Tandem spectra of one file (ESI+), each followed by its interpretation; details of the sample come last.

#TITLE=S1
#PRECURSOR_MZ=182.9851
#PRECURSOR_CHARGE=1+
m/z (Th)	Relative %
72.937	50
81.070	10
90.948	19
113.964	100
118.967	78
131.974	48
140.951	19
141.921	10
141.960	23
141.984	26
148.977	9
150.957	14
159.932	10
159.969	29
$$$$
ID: Reads as inorganic or metal-containing ion. Elutes at 128 s.

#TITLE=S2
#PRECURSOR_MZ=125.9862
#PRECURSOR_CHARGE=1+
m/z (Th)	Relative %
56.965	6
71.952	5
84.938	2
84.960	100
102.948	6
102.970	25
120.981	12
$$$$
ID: Reads as inorganic or metal-containing ion. Elutes at 128 s.

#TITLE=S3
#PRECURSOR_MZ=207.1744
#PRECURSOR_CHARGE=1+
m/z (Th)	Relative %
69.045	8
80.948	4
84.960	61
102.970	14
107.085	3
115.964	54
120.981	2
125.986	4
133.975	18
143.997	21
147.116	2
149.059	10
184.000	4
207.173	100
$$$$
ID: Ion formula probably C14H23O+. This scan alone may not settle the call. Much of the strong signal is not assigned to this ion. Elutes at 130 s.

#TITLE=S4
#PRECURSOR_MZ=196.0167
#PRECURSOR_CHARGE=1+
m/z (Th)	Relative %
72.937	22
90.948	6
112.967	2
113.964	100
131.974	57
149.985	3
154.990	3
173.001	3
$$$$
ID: Reads as inorganic or metal-containing ion. Elutes at 131 s.

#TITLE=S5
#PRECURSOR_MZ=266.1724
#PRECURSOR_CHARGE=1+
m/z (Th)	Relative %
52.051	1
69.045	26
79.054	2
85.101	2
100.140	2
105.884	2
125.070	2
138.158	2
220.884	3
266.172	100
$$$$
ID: Ion formula probably C13H25NNaO3+. Another ion of the same compound would help confirm this. Elutes at 132 s.

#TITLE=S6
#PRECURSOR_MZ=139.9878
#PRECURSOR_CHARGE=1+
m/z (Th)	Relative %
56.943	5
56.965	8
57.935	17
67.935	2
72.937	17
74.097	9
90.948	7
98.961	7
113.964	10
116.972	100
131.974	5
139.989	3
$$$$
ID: Reads as inorganic or metal-containing ion. Elutes at 133 s.

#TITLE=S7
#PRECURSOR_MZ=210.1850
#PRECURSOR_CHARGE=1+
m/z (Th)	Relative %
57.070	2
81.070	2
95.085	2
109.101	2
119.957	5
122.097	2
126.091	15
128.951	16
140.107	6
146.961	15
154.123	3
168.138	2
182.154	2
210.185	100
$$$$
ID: Neutral losses: C3H6 to 168.138, C4H8 to 154.123. Composition C13H24NO+; not identified further. Another ion of the same compound would help confirm this. Elutes at 136 s.

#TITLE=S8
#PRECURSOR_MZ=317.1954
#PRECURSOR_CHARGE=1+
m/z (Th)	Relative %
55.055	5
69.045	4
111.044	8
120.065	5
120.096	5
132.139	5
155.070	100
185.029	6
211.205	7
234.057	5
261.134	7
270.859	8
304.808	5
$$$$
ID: Ion formula probably C16H29O6+. This scan alone may not settle the call. Elutes at 136 s.
Structure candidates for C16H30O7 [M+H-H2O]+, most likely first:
- 13% 6-[2-[2-(2-butoxyethoxy)ethoxy]ethoxy]-6-oxohexanoic acid, CCCCOCCOCCOCCOC(=O)CCCCC(=O)O
- 4% CCCCOCCOCCOC(=O)CCCCC(=O)OCCO (in silico)
- 83% other

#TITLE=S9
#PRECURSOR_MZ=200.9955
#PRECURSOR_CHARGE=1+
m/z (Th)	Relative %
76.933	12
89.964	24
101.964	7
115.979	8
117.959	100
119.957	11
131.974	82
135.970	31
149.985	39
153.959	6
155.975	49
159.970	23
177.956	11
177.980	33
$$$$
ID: Reads as inorganic or metal-containing ion. Elutes at 136 s.

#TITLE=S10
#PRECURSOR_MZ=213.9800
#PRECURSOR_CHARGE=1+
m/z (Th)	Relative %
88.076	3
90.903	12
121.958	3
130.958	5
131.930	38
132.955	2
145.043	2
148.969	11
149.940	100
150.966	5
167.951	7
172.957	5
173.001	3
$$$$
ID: Reads as inorganic or metal-containing ion. Elutes at 138 s.

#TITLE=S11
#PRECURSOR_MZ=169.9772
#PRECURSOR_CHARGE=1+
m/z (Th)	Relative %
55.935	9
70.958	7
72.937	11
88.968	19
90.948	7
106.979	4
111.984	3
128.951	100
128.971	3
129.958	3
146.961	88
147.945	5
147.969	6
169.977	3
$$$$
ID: Reads as inorganic or metal-containing ion. Elutes at 139 s.

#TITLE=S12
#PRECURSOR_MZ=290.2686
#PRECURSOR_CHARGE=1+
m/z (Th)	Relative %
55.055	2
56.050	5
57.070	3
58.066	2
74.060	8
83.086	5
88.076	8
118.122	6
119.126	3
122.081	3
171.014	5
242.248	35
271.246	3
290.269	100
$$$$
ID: Assigned ions: 242.248 C15H32NO+, 118.122 C6H16NO+, 88.076 C4H10NO+, 83.086 C6H11+, 74.060 C3H8NO+, 56.050 C3H6N+. Likely formula C16H35NO3 ([M+H]+, ion C16H36NO3+). Elutes at 140 s.

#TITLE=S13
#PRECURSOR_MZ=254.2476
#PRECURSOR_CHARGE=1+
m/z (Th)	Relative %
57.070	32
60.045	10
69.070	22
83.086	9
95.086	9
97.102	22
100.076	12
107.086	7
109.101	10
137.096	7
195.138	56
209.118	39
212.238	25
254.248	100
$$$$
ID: Neutral losses: C2H2O to 212.238. Composition C16H32NO+; not identified further. This scan alone may not settle the call. Elutes at 142 s.

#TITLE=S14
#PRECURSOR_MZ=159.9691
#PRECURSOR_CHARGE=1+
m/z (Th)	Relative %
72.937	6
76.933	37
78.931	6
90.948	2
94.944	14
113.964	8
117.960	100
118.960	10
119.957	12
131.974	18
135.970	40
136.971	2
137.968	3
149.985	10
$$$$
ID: Reads as inorganic or metal-containing ion. Elutes at 142 s.

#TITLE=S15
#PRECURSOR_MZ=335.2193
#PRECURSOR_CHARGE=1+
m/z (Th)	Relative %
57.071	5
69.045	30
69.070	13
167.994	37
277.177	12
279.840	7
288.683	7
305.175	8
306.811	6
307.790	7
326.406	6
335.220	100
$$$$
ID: No confident formula. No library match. Elutes at 143 s.

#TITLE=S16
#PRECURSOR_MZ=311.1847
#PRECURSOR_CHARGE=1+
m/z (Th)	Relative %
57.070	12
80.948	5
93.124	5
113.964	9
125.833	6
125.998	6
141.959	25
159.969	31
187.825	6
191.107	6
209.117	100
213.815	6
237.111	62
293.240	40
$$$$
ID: Ion formula probably C17H27O5+. This scan alone may not settle the call. Elutes at 143 s.

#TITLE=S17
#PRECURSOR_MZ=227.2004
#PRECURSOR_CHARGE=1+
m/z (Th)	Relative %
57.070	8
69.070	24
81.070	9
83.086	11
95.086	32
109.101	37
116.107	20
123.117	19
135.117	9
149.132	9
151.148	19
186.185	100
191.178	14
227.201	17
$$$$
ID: Peaks explained: 151.148 C11H19+, 109.101 C8H13+, 95.086 C7H11+, 69.070 C5H9+. Likely formula C14H26O2 ([M+H]+, ion C14H27O2+). Elutes at 148 s.

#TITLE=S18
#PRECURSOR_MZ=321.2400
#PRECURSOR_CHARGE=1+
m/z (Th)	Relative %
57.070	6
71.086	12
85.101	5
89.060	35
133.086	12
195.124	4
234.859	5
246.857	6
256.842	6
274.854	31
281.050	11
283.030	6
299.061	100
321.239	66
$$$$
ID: No confident formula. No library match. Elutes at 148 s.

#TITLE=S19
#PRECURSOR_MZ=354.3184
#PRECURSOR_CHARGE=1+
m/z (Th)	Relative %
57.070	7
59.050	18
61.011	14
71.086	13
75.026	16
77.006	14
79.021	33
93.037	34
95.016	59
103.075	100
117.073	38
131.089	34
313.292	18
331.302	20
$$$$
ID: No confident formula. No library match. Elutes at 150 s.

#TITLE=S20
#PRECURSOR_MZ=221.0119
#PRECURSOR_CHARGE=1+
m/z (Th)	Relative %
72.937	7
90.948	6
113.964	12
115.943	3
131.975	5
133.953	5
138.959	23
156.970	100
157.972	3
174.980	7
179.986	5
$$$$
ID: Reads as inorganic or metal-containing ion. Elutes at 151 s.

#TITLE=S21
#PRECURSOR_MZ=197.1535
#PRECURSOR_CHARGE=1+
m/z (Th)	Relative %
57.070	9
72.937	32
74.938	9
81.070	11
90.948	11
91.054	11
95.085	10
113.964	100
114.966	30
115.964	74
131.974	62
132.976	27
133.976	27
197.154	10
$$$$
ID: Reads as inorganic or metal-containing ion. Elutes at 151 s.

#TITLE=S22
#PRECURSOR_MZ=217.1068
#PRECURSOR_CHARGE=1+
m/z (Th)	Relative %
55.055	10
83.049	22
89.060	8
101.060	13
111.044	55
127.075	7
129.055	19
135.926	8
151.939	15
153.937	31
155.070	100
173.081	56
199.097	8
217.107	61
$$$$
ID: Fragment formulas: 173.081 C8H13O4+, 155.070 C8H11O3+, 129.055 C6H9O3+, 111.044 C6H7O2+, 101.060 C5H9O2+, 83.049 C5H7O+. Tentatively Lactone G (AA-DEG), O=C1CCCCC(=O)OCCOCCO1 or a related isomer (C10H16O5, [M+H]+). Elutes at 153 s.
Structure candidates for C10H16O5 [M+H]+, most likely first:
- 33% Lactone G (AA-DEG), O=C1CCCCC(=O)OCCOCCO1
- 67% other

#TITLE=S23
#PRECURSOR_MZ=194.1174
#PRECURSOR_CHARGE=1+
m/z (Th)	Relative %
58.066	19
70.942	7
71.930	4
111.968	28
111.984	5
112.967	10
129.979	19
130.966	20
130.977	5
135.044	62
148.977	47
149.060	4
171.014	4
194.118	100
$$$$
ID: Neutral losses: C3H9N to 135.044. Fragments: 149.060 C9H9O2+, 135.044 C8H7O2+, 58.066 C3H8N+. Likely formula C11H16NO2 ([M]+, ion C11H16NO2+). Elutes at 155 s.

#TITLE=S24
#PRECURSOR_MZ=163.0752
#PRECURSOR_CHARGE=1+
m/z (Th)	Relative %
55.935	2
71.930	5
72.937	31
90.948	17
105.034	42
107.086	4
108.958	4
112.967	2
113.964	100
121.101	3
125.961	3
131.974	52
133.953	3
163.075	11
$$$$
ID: Assigned ions: 107.086 C8H11+, 105.034 C7H5O+. Composition C10H11O2+; not identified further. May be an in-source fragment. Much of the strong signal is not assigned to this ion. Elutes at 156 s.

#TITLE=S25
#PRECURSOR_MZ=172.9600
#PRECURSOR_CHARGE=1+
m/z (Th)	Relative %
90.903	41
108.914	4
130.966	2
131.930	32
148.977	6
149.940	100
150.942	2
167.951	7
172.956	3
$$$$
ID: Reads as inorganic or metal-containing ion. Elutes at 156 s.

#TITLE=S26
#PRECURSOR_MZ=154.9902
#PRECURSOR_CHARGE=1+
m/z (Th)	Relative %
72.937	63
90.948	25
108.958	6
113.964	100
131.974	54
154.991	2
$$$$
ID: Reads as inorganic or metal-containing ion. Elutes at 159 s.

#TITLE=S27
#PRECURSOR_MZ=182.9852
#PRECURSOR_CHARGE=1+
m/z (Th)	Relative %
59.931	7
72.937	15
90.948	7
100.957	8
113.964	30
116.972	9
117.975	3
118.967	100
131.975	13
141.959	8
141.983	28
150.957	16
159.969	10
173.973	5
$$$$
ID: Reads as inorganic or metal-containing ion. Elutes at 159 s.

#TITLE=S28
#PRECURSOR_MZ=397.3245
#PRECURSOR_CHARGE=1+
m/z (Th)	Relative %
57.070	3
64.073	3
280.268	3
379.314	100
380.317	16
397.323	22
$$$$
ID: Neutral losses: H2O to 379.314. Formula candidates: C23H45N2OS+ (score 0.28, explains 61%). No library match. Elutes at 160 s.

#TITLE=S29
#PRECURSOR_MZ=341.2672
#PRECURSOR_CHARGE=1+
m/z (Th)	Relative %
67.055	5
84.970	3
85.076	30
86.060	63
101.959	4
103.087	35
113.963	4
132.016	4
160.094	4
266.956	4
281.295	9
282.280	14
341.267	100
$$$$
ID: Composition C18H38NaO4+; not identified further. Another ion of the same compound would help confirm this. Much of the strong signal is not assigned to this ion. Elutes at 161 s.

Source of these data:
Mass spectrometer: Q Exactive
Run type: blank
Method: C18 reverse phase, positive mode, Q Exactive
Study: ONR Primary - Rat - plasma
